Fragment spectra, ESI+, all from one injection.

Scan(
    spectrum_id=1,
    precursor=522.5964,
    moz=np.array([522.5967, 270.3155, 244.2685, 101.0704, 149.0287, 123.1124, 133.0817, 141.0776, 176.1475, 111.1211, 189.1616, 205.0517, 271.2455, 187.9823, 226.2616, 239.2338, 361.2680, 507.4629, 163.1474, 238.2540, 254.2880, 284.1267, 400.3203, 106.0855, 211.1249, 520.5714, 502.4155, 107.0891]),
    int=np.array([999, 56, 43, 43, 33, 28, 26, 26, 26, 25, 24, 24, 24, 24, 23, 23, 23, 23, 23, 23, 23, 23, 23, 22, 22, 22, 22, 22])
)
Tentative composition C36H76N+. Elutes at 9.7 min.

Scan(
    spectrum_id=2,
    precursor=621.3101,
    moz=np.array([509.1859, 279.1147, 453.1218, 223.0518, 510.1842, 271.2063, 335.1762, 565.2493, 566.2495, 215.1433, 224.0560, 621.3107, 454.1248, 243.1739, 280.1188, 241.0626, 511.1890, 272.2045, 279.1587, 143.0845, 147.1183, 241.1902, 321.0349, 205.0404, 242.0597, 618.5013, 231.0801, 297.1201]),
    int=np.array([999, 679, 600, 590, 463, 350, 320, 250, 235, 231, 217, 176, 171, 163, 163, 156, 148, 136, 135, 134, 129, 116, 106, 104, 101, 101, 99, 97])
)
[M+H]+ of C33H50O7P2; a weak lead is CC(C)(C)c1ccc(OP2OCC3(CO2)COP(=O)(Oc2ccc(C(C)(C)C)cc2C(C)(C)C)OC3)c(C(C)(C)C)c1 or something close to it. Elutes at 9.8 min.
Fragment ions: 143.0845 = C11H11+ | 215.1433 = C15H19O+ | 223.0518 = C11H12O3P+ | 231.0801 = C17H11O+ | 241.0626 = C11H14O4P+ | 243.1739 = C17H23O+ | 271.2063 = C19H27O+ | 279.1587 = C16H23O4+ | 453.1218 = C21H27O7P2+ (loss of C12H24) | 509.1859 = C25H35O7P2+ (loss of C8H16) | 565.2493 = C29H43O7P2+ (loss of C4H8) | 621.3107 = C33H51O7P2+ precursor
Structure candidates for C33H50O7P2 [M+H]+, most likely first: CC(C)(C)c1ccc(OP2OCC3(CO2)COP(=O)(Oc2ccc(C(C)(C)C)cc2C(C)(C)C)OC3)c(C(C)(C)C)c1 (0.35) | something else (0.65)

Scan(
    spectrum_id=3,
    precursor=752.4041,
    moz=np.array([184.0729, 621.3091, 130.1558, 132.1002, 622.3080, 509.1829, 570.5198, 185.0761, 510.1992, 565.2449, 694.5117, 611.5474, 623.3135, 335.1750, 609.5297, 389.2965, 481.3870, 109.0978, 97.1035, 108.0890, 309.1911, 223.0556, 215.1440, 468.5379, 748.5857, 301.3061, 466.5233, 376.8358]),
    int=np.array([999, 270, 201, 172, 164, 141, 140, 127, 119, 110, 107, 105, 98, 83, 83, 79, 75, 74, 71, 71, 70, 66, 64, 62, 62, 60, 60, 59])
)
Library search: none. No confident formula. Elutes at 9.8 min.

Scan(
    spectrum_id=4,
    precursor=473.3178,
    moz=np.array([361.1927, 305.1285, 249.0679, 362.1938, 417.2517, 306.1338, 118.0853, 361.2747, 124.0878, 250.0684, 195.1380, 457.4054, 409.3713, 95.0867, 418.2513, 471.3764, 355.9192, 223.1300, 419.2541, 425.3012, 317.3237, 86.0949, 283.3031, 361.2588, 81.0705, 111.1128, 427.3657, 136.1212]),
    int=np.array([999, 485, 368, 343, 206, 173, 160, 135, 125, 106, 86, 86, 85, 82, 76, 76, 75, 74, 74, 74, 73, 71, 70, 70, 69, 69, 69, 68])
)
Likely formula C29H45O3P ([M+H]+, ion C29H46O3P+). A better scan would help confirm this. Elutes at 9.9 min.
Fragment ions: 81.0705 = C6H9+ | 249.0679 = C13H14O3P+ | 305.1285 = C17H22O3P+ (loss of C12H24) | 361.1927 = C21H30O3P+ (loss of C8H16)
Structure candidates for C29H45O3P [M+H]+, most likely first: bis(2,4-ditert-butylphenyl) methyl phosphite, COP(Oc1ccc(C(C)(C)C)cc1C(C)(C)C)Oc1ccc(C(C)(C)C)cc1C(C)(C)C (0.24) | CC(C)(C)c1ccc(OP(C)(=O)Oc2ccc(C(C)(C)C)cc2C(C)(C)C)c(C(C)(C)C)c1 (0.07) | Cc1cc(C(C)(C)C)c(OP(O)Oc2ccc(C(C)(C)C)cc2C(C)(C)C)c(C(C)(C)C)c1 (0.03) | something else (0.66)

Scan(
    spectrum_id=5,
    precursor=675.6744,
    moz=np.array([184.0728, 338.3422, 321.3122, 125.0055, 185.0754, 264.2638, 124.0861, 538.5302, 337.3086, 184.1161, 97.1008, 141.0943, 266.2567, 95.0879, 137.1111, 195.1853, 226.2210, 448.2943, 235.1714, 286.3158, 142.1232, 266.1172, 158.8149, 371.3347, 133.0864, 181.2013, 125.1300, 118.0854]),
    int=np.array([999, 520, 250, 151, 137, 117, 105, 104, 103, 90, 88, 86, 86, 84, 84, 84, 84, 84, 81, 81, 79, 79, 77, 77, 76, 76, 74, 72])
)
Possibly a dimer of the ion at 338.3422. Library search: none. No confident formula. Small ions: 142.1232 C8H16NO+, 133.0864 C6H13O3+, 124.0861 C6H10N3+, 118.0854 C5H12NO2+, 97.1008 C7H13+. Elutes at 10.0 min.

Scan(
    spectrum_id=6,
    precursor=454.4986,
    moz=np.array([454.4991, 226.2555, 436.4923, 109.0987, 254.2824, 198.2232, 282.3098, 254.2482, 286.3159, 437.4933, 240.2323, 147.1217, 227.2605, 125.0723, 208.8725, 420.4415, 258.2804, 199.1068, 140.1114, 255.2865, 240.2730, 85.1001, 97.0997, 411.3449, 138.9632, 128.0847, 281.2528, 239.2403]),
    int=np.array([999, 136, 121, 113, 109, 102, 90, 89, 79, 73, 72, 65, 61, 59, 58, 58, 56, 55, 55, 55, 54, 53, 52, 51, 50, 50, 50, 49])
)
Tentative composition C30H64NO+. Elutes at 10.2 min.

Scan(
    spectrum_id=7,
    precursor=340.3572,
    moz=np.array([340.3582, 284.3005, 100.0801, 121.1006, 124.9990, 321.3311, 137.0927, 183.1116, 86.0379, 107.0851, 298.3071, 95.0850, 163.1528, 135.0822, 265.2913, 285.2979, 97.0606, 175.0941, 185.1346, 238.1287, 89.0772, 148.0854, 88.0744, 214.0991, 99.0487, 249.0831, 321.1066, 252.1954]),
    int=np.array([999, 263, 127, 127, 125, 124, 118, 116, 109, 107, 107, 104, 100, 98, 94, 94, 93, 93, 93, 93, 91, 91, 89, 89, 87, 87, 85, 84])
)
Tentative composition C22H46NO+. A better scan would help confirm this. Elutes at 10.2 min.

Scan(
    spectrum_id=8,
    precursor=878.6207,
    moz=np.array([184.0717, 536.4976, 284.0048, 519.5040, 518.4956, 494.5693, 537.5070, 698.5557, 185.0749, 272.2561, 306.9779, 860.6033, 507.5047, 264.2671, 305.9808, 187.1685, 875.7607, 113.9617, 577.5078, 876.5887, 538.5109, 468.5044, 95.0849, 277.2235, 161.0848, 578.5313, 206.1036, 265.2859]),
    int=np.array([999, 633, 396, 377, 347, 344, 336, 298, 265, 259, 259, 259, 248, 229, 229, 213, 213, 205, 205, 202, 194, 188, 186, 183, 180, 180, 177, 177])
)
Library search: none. No confident formula. Mass differences fit C6H12O6 to 698.5557. Small ions: 95.0849 C7H11+. Elutes at 10.3 min.

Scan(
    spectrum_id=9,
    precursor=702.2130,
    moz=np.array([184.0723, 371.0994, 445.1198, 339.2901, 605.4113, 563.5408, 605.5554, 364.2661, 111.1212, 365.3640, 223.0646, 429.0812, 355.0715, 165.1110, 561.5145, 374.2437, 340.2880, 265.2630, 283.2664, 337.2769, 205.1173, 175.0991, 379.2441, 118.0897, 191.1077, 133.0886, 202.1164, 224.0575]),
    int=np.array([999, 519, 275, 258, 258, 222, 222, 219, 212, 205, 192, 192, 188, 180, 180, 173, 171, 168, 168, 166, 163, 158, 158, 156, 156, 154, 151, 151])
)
Likely siloxane background ion. A better scan would help confirm this. Elutes at 10.3 min.

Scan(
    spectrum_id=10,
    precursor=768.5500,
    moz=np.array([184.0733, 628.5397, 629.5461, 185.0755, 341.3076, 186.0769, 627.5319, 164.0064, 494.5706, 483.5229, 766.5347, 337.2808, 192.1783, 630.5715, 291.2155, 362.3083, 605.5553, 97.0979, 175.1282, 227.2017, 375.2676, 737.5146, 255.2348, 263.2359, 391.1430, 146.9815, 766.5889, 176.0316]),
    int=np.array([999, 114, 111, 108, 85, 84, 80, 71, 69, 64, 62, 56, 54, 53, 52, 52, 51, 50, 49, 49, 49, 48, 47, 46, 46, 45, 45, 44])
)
Tentative composition C43H79NO8P+. Elutes at 10.4 min.
Fragment ions: 176.0316 = C2H11NO6P+ | 227.2017 = C14H27O2+ | 263.2359 = C18H31O+ | 291.2155 = C15H31O5+ | 627.5319 = C41H71O4+ (loss of C2H8NO4P) | 628.5397 = C37H75NO4P+ (loss of C6H4O4) | 629.5461 = C41H73O4+ (loss of C2H6NO4P) | 737.5146 = C42H74O8P+ (loss of CH5N)

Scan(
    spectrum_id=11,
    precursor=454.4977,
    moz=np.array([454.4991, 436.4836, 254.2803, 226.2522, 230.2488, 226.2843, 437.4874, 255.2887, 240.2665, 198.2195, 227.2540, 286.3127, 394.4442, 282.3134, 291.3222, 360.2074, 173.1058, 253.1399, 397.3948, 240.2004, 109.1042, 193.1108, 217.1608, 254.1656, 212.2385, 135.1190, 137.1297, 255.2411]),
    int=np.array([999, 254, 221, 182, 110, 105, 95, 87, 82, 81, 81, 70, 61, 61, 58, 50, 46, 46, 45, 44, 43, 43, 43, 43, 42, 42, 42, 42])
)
Ion formula C30H64NO+; adduct and structure open. A better scan would help confirm this. Elutes at 10.7 min.

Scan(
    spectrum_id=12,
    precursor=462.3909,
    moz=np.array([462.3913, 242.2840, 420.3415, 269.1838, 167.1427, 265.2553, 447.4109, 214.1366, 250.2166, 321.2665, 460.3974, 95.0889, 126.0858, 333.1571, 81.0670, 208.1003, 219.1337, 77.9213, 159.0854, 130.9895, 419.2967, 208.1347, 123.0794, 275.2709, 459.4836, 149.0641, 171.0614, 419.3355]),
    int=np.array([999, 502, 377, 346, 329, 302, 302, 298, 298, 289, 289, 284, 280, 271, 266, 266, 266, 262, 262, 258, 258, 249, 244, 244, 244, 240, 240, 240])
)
Tentative composition C27H53NNaO3+. This ion alone may not settle the call. Elutes at 10.7 min.

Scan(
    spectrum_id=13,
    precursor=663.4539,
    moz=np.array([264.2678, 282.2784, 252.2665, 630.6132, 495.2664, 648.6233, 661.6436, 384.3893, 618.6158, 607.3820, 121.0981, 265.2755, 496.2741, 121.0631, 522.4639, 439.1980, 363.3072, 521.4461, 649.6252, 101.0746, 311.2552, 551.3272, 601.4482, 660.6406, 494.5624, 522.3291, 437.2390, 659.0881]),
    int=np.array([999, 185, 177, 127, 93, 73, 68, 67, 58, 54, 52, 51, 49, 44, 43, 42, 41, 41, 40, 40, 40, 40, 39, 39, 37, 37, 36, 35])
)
Ion formula C42H64O4P+; adduct and structure open. A better scan would help confirm this. Much of the strong signal is not assigned to this ion. Elutes at 10.9 min.

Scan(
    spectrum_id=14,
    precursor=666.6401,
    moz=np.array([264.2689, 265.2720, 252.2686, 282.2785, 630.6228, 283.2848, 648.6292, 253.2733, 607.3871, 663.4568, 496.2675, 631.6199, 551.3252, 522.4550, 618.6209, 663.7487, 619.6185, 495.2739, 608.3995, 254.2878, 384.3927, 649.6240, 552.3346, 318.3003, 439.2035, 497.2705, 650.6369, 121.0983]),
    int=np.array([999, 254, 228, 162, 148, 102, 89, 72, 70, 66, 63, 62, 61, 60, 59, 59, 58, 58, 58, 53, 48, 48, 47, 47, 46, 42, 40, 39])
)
Likely formula C42H83NO4 ([M+H]+, ion C42H84NO4+). Elutes at 10.9 min.
Fragment ions: 252.2686 = C17H34N+ | 264.2689 = C18H34N+ | 282.2785 = C18H36NO+ | 318.3003 = C18H40NO3+ | 618.6209 = C41H80NO2+ (loss of CH4O2) | 648.6292 = C42H82NO3+ (loss of H2O)

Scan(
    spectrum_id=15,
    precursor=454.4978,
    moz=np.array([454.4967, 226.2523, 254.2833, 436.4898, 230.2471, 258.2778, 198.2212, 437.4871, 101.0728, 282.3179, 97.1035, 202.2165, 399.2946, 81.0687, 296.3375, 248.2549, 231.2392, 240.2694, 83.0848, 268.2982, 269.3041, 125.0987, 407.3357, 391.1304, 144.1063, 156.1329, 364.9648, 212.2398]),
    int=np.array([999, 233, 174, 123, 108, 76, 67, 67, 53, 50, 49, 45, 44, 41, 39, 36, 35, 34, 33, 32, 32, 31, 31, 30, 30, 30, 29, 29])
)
Tentative composition C30H64NO+. Elutes at 11.2 min.

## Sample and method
Source given for the study: Pseudomonas aeruginosa group
Instrument: maXis
Health: cystic fibrosis
Material: sputum culture in artificial CF medium
Setting: pH 6.5
Title: WinCF pH Experiments
